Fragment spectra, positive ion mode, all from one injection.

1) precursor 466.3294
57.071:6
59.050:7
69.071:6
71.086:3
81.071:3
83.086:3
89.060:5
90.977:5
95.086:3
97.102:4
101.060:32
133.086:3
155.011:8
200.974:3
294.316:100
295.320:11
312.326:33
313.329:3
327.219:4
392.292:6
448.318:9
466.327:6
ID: Ion C23H49NO6P+, likely [M+H]+ of C23H48NO6P; structure open. Elutes at 36.1 min.
Annotated peaks: m/z 57.071 C4H9+ | m/z 59.050 C3H7O+ | m/z 69.071 C5H9+ | m/z 97.102 C7H13+ | m/z 101.060 C5H9O2+ | m/z 155.011 C3H8O5P+ | m/z 294.316 C20H40N+ | m/z 312.326 C20H42NO+ | m/z 392.292 C20H43NO4P+ (C3H6O2 lost) | m/z 448.318 C23H47NO5P+ (H2O lost) | m/z 466.327 C23H49NO6P+ (precursor)

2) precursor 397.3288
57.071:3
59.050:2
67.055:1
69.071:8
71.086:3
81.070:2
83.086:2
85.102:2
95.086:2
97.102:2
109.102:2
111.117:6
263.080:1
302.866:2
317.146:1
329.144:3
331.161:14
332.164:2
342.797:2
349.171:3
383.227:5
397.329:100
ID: Tentative composition C22H46NaO4+. Elutes at 36.1 min.
Annotated peaks: m/z 57.071 C4H9+ | m/z 59.050 C3H7O+ | m/z 67.055 C5H7+ | m/z 69.071 C5H9+ | m/z 71.086 C5H11+ | m/z 81.070 C6H9+ | m/z 83.086 C6H11+ | m/z 85.102 C6H13+ | m/z 95.086 C7H11+ | m/z 97.102 C7H13+ | m/z 109.102 C8H13+ | m/z 111.117 C8H15+ | m/z 397.329 C22H46NaO4+ (precursor)

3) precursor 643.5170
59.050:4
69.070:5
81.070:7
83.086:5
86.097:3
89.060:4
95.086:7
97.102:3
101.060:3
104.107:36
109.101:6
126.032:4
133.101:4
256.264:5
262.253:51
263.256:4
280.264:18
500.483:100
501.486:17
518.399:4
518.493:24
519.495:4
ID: [M+H]+ of C36H71N2O5P; a weak lead is CCCCCCCCCC=CCCC=CC(O)C(COP(=O)(O)CCN)NC(=O)CCCCCCCCCCCCCCC or something close to it. Likely class: Sphingolipids. Elutes at 36.2 min.
Candidates for C36H71N2O5P [M+H]+, with the chance of each: CCCCCCCCCC=CCCC=CC(O)C(COP(=O)(O)CCN)NC(=O)CCCCCCCCCCCCCCC: 37% | not listed: 63%
Annotated peaks: m/z 59.050 C3H7O+ | m/z 69.070 C5H9+ | m/z 81.070 C6H9+ | m/z 83.086 C6H11+ | m/z 95.086 C7H11+ | m/z 104.107 C5H14NO+ | m/z 109.101 C8H13+ | m/z 133.101 C10H13+ | m/z 256.264 C16H34NO+ | m/z 262.253 C18H32N+ | m/z 280.264 C18H34NO+ | m/z 500.483 C34H62NO+ | m/z 518.399 C28H57NO5P+

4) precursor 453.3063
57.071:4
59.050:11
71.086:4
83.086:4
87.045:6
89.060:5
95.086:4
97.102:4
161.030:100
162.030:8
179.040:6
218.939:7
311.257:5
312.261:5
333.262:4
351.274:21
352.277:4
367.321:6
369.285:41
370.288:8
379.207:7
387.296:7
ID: Low-mass fragments fit 87.045 C4H7O2+, 59.050 C3H7O+. Formula: undetermined. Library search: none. Elutes at 36.2 min.

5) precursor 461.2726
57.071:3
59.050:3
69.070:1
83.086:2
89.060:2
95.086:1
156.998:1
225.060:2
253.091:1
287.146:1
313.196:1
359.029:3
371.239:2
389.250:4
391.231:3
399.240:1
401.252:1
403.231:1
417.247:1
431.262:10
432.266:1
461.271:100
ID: Ion C21H42NaO9+, likely [M+Na]+ of C21H42O9; structure open. This scan alone may not settle the call. Elutes at 36.2 min.
Annotated peaks: m/z 57.071 C4H9+ | m/z 59.050 C3H7O+ | m/z 69.070 C5H9+ | m/z 83.086 C6H11+ | m/z 89.060 C4H9O2+ | m/z 95.086 C7H11+ | m/z 156.998 C2H5O8+ | m/z 391.231 C17H36NaO8+ (C4H6O lost) | m/z 401.252 C19H38NaO7+ (C2H4O2 lost) | m/z 403.231 C18H36NaO8+ (C3H6O lost) | m/z 417.247 C19H38NaO8+ (C2H4O lost) | m/z 431.262 C20H40NaO8+ (CH2O lost) | m/z 461.271 C21H42NaO9+ (precursor)

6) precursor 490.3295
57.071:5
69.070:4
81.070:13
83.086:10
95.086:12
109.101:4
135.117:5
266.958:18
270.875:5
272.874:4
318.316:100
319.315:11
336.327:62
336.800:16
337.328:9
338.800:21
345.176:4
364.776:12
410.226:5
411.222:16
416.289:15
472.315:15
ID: A weak lead: LPE O-20:3, C25H48NO6P, [M+H]+. Elutes at 36.2 min.
Annotated peaks: m/z 57.071 C4H9+ | m/z 69.070 C5H9+ | m/z 81.070 C6H9+ | m/z 83.086 C6H11+ | m/z 95.086 C7H11+ | m/z 109.101 C8H13+ | m/z 135.117 C10H15+ | m/z 318.316 C22H40N+ | m/z 336.327 C22H42NO+

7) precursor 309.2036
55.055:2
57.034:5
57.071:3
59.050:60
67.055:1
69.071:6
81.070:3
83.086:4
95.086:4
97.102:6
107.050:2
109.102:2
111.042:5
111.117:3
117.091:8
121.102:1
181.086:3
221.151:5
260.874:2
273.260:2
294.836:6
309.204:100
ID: [M+Na]+ of C16H30O4; best candidate, uncertain: 2,2,4-Trimethyl-1,3-pentadienol diisobutyrate, CC(C)C(=O)OCC(C)(C)C(OC(=O)C(C)C)C(C)C. Elutes at 36.2 min.
Candidates for C16H30O4 [M+Na]+, with the chance of each: 2,2,4-Trimethyl-1,3-pentadienol diisobutyrate, CC(C)C(=O)OCC(C)(C)C(OC(=O)C(C)C)C(C)C: 51% | not listed: 49%
Annotated peaks: m/z 57.034 C3H5O+ | m/z 57.071 C4H9+ | m/z 59.050 C3H7O+ | m/z 69.071 C5H9+ | m/z 81.070 C6H9+ | m/z 83.086 C6H11+ | m/z 95.086 C7H11+ | m/z 97.102 C7H13+ | m/z 111.042 C4H8NaO2+ | m/z 111.117 C8H15+ | m/z 117.091 C6H13O2+ | m/z 221.151 C12H22NaO2+ (C4H8O2 lost) | m/z 309.204 C16H30NaO4+ (precursor)

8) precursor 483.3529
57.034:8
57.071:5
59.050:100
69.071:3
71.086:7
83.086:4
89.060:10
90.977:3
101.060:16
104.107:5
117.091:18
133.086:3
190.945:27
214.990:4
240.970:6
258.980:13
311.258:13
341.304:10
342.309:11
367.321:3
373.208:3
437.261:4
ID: Likely PPG (8), CC(O)COC(C)COC(C)COC(C)COC(C)COC(C)COC(C)COC(C)CO or a close isomer (C24H50O9, [M+H]+). Likely class: Organooxygen compounds. Elutes at 36.2 min.
Candidates for C24H50O9 [M+H]+, with the chance of each: PPG (8), CC(O)COC(C)COC(C)COC(C)COC(C)COC(C)COC(C)COC(C)CO: 22% | CC(O)COC(C)COC(C)COC(C)COCC(C)OCC(C)OCC(C)OCC(C)O: 13% | not listed: 65%
Annotated peaks: m/z 57.034 C3H5O+ | m/z 57.071 C4H9+ | m/z 59.050 C3H7O+ | m/z 71.086 C5H11+ | m/z 89.060 C4H9O2+ | m/z 101.060 C5H9O2+ | m/z 117.091 C6H13O2+

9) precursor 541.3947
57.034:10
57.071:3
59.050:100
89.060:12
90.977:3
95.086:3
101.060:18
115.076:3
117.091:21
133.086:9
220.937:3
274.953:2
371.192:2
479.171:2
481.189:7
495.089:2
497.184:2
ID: Likely PPG (9), CC(O)COC(C)COC(C)COC(C)COC(C)COC(C)COC(C)COC(C)COC(C)CO or a close isomer (C27H56O10, [M+H]+). Elutes at 36.2 min.
Candidates for C27H56O10 [M+H]+, with the chance of each: PPG (9), CC(O)COC(C)COC(C)COC(C)COC(C)COC(C)COC(C)COC(C)COC(C)CO: 36% | not listed: 64%
Annotated peaks: m/z 57.034 C3H5O+ | m/z 59.050 C3H7O+ | m/z 89.060 C4H9O2+ | m/z 101.060 C5H9O2+ | m/z 117.091 C6H13O2+ | m/z 133.086 C6H13O3+

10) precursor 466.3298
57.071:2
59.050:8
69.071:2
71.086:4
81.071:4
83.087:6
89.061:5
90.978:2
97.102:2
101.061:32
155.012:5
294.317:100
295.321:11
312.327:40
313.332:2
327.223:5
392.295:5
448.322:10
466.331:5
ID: Ion C23H49NO6P+, likely [M+H]+ of C23H48NO6P; structure open. Elutes at 36.2 min.
Annotated peaks: m/z 59.050 C3H7O+ | m/z 71.086 C5H11+ | m/z 83.087 C6H11+ | m/z 101.061 C5H9O2+ | m/z 155.012 C3H8O5P+ | m/z 294.317 C20H40N+ | m/z 312.327 C20H42NO+ | m/z 392.295 C20H43NO4P+ (C3H6O2 lost) | m/z 466.331 C23H49NO6P+ (precursor)

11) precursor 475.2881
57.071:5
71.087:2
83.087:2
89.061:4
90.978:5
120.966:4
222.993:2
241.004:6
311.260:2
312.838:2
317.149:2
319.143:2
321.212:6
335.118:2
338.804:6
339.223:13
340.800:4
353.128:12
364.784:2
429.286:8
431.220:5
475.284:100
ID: Low-mass fragments fit 89.061 C4H9O2+. Formula: undetermined. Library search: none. Elutes at 36.2 min.

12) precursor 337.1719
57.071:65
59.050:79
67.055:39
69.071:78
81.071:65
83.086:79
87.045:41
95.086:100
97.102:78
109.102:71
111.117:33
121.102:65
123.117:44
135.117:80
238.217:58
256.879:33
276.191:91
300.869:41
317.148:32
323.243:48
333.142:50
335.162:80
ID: Tentative composition C12H25N4O7+. This spectrum alone may not be enough to confirm it. Elutes at 36.2 min.
Annotated peaks: m/z 57.071 C4H9+ | m/z 59.050 C3H7O+ | m/z 67.055 C5H7+ | m/z 69.071 C5H9+ | m/z 81.071 C6H9+ | m/z 83.086 C6H11+ | m/z 87.045 C4H7O2+ | m/z 95.086 C7H11+ | m/z 97.102 C7H13+ | m/z 109.102 C8H13+ | m/z 111.117 C8H15+ | m/z 121.102 C9H13+ | m/z 123.117 C9H15+ | m/z 135.117 C10H15+

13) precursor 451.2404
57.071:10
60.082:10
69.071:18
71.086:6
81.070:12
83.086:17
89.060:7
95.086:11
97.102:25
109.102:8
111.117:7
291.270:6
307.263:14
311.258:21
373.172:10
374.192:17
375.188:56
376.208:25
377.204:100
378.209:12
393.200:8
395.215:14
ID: Low-mass fragments fit 111.117 C8H15+, 109.102 C8H13+, 97.102 C7H13+, 95.086 C7H11+, 89.060 C4H9O2+, 83.086 C6H11+, 81.070 C6H9+, 71.086 C5H11+, 69.071 C5H9+, 57.071 C4H9+. Ranked ion formulas (unconfirmed): C18H35N4O9+ (score 0.11, explains 87%). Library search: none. Elutes at 36.2 min.

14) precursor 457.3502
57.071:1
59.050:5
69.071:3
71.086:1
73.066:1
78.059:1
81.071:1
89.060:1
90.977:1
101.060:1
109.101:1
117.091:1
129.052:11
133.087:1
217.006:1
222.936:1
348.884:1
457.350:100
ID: Low-mass fragments fit 133.087 C6H13O3+, 117.091 C6H13O2+, 109.101 C8H13+, 101.060 C5H9O2+, 89.060 C4H9O2+, 73.066 C4H9O+, 71.086 C5H11+, 69.071 C5H9+. Formula: undetermined. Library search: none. Elutes at 36.2 min.

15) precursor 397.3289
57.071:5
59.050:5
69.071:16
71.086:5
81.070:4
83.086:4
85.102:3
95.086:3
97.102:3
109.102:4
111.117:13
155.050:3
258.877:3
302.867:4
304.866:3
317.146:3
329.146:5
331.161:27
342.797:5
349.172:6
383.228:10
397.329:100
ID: Tentative composition C22H46NaO4+. Elutes at 36.2 min.

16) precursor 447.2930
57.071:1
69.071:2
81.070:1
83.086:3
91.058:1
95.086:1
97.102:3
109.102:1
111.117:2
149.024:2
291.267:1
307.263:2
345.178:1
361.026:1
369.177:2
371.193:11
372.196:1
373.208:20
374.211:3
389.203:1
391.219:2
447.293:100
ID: Composition C21H44NaO8+; not identified further. This ion alone may not settle the call. Elutes at 36.2 min.

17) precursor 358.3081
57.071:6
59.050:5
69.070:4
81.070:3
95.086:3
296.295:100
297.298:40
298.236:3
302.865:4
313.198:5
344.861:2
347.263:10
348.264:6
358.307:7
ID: Tentative composition C22H41NNaO+. This ion alone may not settle the call. Elutes at 36.2 min.
Annotated peaks: m/z 57.071 C4H9+ | m/z 59.050 C3H7O+ | m/z 69.070 C5H9+ | m/z 296.295 C19H38NO+ (C3H3Na lost) | m/z 358.307 C22H41NNaO+ (precursor)

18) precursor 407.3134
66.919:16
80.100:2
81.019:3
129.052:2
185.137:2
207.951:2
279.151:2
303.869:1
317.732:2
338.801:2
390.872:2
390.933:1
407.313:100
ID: Composition C23H44NaO4+; not identified further. This ion alone may not settle the call. Elutes at 36.2 min.

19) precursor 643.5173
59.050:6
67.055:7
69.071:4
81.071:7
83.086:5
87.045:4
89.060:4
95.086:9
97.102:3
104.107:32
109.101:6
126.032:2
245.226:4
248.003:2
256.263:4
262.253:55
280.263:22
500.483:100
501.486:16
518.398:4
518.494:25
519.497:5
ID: [M+H]+ of C36H71N2O5P; a weak lead is CCCCCCCCCC=CCCC=CC(O)C(COP(=O)(O)CCN)NC(=O)CCCCCCCCCCCCCCC or something close to it. Elutes at 36.3 min.
Candidates for C36H71N2O5P [M+H]+, with the chance of each: CCCCCCCCCC=CCCC=CC(O)C(COP(=O)(O)CCN)NC(=O)CCCCCCCCCCCCCCC: 37% | not listed: 63%
Annotated peaks: m/z 59.050 C3H7O+ | m/z 67.055 C5H7+ | m/z 69.071 C5H9+ | m/z 81.071 C6H9+ | m/z 83.086 C6H11+ | m/z 87.045 C4H7O2+ | m/z 95.086 C7H11+ | m/z 104.107 C5H14NO+ | m/z 109.101 C8H13+ | m/z 262.253 C18H32N+ | m/z 280.263 C18H34NO+ | m/z 500.483 C34H62NO+ | m/z 518.398 C28H57NO5P+ | m/z 518.494 C34H64NO2+

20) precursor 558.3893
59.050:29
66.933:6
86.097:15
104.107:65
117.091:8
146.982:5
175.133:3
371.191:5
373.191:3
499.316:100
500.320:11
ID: Ion C28H58NNaO6P+, likely [M+Na]+ of C28H58NO6P; structure open. Elutes at 36.3 min.
Candidates for C28H58NO6P [M+Na]+, with the chance of each: CCCCCCCCCCCCCCCCCCOCC(CP(=O)([O-])OCC[N+](C)(C)C)OC(C)=O: 18% | 1-octadecyl-2-(1E-ethenyl)-glycero-3-phosphocholine, C=COC(COCCCCCCCCCCCCCCCCCC)COP(=O)([O-])OCC[N+](C)(C)C: 13% | CCCCCCC=CCCCCCCCCCCCOCC(COP(=O)([O-])OCC[N+](C)(C)C)OC: 5% | not listed: 64%
Annotated peaks: m/z 59.050 C3H7O+ | m/z 86.097 C5H12N+ | m/z 104.107 C5H14NO+ | m/z 117.091 C6H13O2+ | m/z 146.982 C2H5NaO4P+ | m/z 499.316 C25H49NaO6P+ (C3H9N lost)

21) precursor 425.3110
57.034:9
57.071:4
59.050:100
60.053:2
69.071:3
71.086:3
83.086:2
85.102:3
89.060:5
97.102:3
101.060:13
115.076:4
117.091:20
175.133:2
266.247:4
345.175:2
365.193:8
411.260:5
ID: Likely PPG (7), CC(O)COC(C)COC(C)COC(C)COC(C)COC(C)COC(C)CO (C21H44O8, [M+H]+). Elutes at 36.3 min.
Candidates for C21H44O8 [M+H]+, with the chance of each: PPG (7), CC(O)COC(C)COC(C)COC(C)COC(C)COC(C)COC(C)CO: 71% | not listed: 29%
Annotated peaks: m/z 57.034 C3H5O+ | m/z 57.071 C4H9+ | m/z 59.050 C3H7O+ | m/z 89.060 C4H9O2+ | m/z 101.060 C5H9O2+ | m/z 117.091 C6H13O2+

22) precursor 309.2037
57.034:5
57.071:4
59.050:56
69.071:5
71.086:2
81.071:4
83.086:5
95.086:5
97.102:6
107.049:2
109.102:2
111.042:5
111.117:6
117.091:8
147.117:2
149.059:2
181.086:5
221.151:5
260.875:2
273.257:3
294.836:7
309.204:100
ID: [M+Na]+ of C16H30O4; best candidate, uncertain: 2,2,4-Trimethyl-1,3-pentadienol diisobutyrate, CC(C)C(=O)OCC(C)(C)C(OC(=O)C(C)C)C(C)C. Elutes at 36.3 min.
Candidates for C16H30O4 [M+Na]+, with the chance of each: 2,2,4-Trimethyl-1,3-pentadienol diisobutyrate, CC(C)C(=O)OCC(C)(C)C(OC(=O)C(C)C)C(C)C: 50% | not listed: 50%
Annotated peaks: m/z 57.034 C3H5O+ | m/z 57.071 C4H9+ | m/z 59.050 C3H7O+ | m/z 69.071 C5H9+ | m/z 81.071 C6H9+ | m/z 83.086 C6H11+ | m/z 95.086 C7H11+ | m/z 97.102 C7H13+ | m/z 109.102 C8H13+ | m/z 111.042 C4H8NaO2+ | m/z 111.117 C8H15+ | m/z 117.091 C6H13O2+ | m/z 221.151 C12H22NaO2+ (C4H8O2 lost) | m/z 309.204 C16H30NaO4+ (precursor)

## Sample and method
Organism: Bathymodiolus puteoserpentis
Acquired on: Q Exactive
Preparation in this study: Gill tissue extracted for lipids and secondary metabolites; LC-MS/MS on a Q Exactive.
Material: gill tissue
Study: Bathymodiolus comp
